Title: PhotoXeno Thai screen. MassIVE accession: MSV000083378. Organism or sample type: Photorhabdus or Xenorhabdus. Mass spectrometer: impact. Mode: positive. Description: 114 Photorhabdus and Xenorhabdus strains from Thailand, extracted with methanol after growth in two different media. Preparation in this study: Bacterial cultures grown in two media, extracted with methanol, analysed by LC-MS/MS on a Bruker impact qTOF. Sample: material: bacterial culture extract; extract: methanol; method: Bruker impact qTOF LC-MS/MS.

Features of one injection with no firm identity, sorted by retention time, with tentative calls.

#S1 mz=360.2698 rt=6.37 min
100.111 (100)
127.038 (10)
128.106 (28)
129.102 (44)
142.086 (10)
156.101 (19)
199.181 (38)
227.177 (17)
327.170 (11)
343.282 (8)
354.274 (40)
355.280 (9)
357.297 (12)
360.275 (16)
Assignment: By mass alone: 100.111 C6H14N+.

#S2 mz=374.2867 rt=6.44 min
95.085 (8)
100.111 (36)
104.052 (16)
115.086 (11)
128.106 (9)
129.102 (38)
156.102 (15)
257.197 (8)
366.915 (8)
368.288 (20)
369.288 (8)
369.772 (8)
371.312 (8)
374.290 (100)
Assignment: By mass alone: 115.086 C5H11N2O+, 100.111 C6H14N+.

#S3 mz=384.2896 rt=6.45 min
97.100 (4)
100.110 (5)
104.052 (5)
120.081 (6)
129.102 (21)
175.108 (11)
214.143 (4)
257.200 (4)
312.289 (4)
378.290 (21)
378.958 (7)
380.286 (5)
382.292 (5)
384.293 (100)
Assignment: By mass alone: 100.110 C6H14N+, 97.100 C7H13+.

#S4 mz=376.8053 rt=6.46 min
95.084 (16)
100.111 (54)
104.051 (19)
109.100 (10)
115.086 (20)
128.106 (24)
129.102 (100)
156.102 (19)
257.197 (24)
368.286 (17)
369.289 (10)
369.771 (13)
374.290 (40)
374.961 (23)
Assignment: By mass alone: 115.086 C5H11N2O+, 100.111 C6H14N+.

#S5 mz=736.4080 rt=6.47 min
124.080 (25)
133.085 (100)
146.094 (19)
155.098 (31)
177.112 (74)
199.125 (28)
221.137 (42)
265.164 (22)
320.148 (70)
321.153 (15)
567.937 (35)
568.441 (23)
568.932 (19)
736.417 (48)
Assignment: Tentative composition C35H62NO15+.
Peaks:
m/z 133.085 C6H13O3+
m/z 146.094 C10H12N+
m/z 177.112 C8H17O4+
m/z 221.137 C10H21O5+
m/z 265.164 C12H25O6+
m/z 320.148 C17H22NO5+

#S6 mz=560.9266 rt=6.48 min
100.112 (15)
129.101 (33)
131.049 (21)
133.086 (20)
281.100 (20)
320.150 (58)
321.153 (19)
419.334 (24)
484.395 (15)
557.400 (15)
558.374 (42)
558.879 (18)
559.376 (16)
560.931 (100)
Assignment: By mass alone: 100.112 C6H14N+.

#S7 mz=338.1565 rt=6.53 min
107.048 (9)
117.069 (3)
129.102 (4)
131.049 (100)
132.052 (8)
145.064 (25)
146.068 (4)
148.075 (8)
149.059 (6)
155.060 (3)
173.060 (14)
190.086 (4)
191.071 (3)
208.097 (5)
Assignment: Tentative composition C17H24NO6+.
Peaks:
m/z 107.048 C7H7O+
m/z 131.049 C9H7O+
m/z 145.064 C10H9O+
m/z 148.075 C9H10NO+
m/z 149.059 C9H9O2+
m/z 173.060 C11H9O2+
m/z 190.086 C11H12NO2+
m/z 208.097 C11H14NO3+

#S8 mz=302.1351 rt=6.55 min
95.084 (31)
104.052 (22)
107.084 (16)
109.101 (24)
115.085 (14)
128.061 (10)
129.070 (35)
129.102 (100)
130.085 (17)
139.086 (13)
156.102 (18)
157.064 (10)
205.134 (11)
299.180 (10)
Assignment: By mass alone: 115.085 C5H11N2O+.
